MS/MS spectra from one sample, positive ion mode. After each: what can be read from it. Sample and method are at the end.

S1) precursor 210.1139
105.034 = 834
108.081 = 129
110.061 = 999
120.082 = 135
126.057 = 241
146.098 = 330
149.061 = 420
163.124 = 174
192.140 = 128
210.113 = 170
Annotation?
Ion formula probably C11H16NO3+. Estimated probability 0.80. It comes off at 0.5 min.
Peak assignments: 105.034 C7H5O+ (C4H11NO2 lost); 108.081 C7H10N+ (C4H6O3 lost); 110.061 C6H8NO+ (C5H8O2 lost); 120.082 C8H10N+ (C3H6O3 lost); 126.057 C6H8NO2+ (C5H8O lost); 146.098 C10H12N+ (CH2O2 + H2O lost); 149.061 C9H9O2+ (C2H7NO lost); 210.113 C11H16NO3+ precursor

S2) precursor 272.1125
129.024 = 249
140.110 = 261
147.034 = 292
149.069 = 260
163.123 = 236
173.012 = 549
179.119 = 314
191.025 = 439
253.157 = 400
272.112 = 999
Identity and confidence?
Small ions: 140.110 C8H14NO+. It comes off at 0.4 min.

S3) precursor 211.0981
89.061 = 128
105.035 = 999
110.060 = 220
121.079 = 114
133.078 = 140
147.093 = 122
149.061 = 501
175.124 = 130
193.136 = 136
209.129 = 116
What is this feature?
Ion formula probably C11H15O4+. Estimated probability 0.53. It comes off at 0.6 min.
Peak assignments: 89.061 C4H9O2+ (C7H6O2 lost); 105.035 C7H5O+ (C4H10O3 lost); 149.061 C9H9O2+ (C2H6O2 lost)
Candidates for C11H14O4 [M+H]+, with the chance of each: 2-(2-Hydroxyethoxy)ethyl benzoate, O=C(OCCOCCO)c1ccccc1: 32%; not listed: 68%

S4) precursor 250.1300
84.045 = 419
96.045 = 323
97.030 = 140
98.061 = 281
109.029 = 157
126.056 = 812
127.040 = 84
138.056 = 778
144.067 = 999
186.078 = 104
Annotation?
Tentatively CCOC1OC(CO)C(O)C(O)C1NC(C)=O (C10H19NO6, [M+H]+). Likely class: Organooxygen compounds. Estimated probability 0.59. It comes off at 0.5 min.
Peak assignments: 84.045 C4H6NO+ (C6H14O5 lost); 96.045 C5H6NO+ (C5H14O5 lost); 97.030 C5H5O2+ (C5H15NO4 lost); 98.061 C5H8NO+ (C5H12O5 lost); 109.029 C6H5O2+ (C4H15NO4 lost); 126.056 C6H8NO2+ (C4H12O4 lost); 127.040 C6H7O3+ (C4H13NO3 lost); 138.056 C7H8NO2+ (C3H12O4 lost); 144.067 C6H10NO3+ (C4H10O3 lost); 186.078 C8H12NO4+ (C2H8O2 lost)
Candidates for C10H19NO6 [M+H]+, with the chance of each: CCOC1OC(CO)C(O)C(O)C1NC(C)=O: 59%; COC1OC(CO)C(O)C(OC)C1NC(C)=O: 5%; not listed: 36%

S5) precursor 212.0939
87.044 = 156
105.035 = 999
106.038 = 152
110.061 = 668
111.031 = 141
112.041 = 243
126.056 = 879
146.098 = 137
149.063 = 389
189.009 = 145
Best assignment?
C10H14NO4+; most likely C10H13NO4 as [M+H]+. No structure assigned. A better scan would help confirm this. Estimated probability 0.70. It comes off at 0.5 min.
Peak assignments: 87.044 C4H7O2+ (C6H7NO2 lost); 105.035 C7H5O+ (C3H9NO3 lost); 110.061 C6H8NO+ (C4H6O3 lost); 112.041 C5H6NO2+ (C5H8O2 lost); 126.056 C6H8NO2+ (C4H6O2 lost); 149.063 C9H9O2+ (CH5NO2 lost)

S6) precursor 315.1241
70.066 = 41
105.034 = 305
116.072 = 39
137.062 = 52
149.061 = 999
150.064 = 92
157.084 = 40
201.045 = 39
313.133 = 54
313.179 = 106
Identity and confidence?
[M+H]+ of C18H18O5, probably Diethylene glycol dibenzoate, O=C(OCCOCCOC(=O)c1ccccc1)c1ccccc1. Estimated probability 0.82. It comes off at 0.6 min.
Peak assignments: 105.034 C7H5O+ benzoyl; 137.062 C8H9O2+ (C10H10O3 lost); 149.061 C9H9O2+ (C9H10O3 lost)
Candidates for C18H18O5 [M+H]+, with the chance of each: Diethylene glycol dibenzoate, O=C(OCCOCCOC(=O)c1ccccc1)c1ccccc1: 82%; not listed: 18%

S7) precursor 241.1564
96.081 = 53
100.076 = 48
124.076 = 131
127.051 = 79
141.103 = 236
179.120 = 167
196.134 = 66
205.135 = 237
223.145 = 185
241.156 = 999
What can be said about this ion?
C12H21N2O3+; most likely C12H20N2O3 as [M+H]+. No structure assigned. Estimated probability 0.76. It comes off at 0.4 min.
Peak assignments: 96.081 C6H10N+ (C6H11NO3 lost); 100.076 C5H10NO+ (C7H11NO2 lost); 124.076 C7H10NO+ (C5H11NO2 lost); 127.051 C5H7N2O2+ (C7H14O lost); 141.103 C7H13N2O+ (C5H8O2 lost); 179.120 C10H15N2O+ (C2H6O2 lost); 196.134 C11H18NO2+ (CH3NO lost); 205.135 C12H17N2O+ (2 H2O lost); 223.145 C12H19N2O2+ (H2O lost); 241.156 C12H21N2O3+ precursor

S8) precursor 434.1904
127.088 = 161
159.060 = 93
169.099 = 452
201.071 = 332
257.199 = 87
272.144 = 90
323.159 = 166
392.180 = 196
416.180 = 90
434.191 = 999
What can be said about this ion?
C17H32N5O4S2+; most likely C17H31N5O4S2 as [M+H]+. No structure assigned. Likely class: Carboxylic acids and derivatives. Estimated probability 0.85. It comes off at 0.4 min.
Peak assignments: 127.088 C6H11N2O+; 159.060 C6H11N2OS+; 169.099 C8H13N2O2+; 257.199 C12H25N4O2+ (C5H7NO2S2 lost); 392.180 C15H30N5O3S2+ (C2H2O lost); 416.180 C17H30N5O3S2+ (H2O lost); 434.191 C17H32N5O4S2+ precursor

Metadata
Species: Homo sapiens
Acquired on: impact
Material: feces
Extract: methanol-water (1:1)
Method: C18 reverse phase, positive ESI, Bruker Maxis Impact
Clinical group: type 1 diabetes
Dataset: SEED Grants - - Fecal
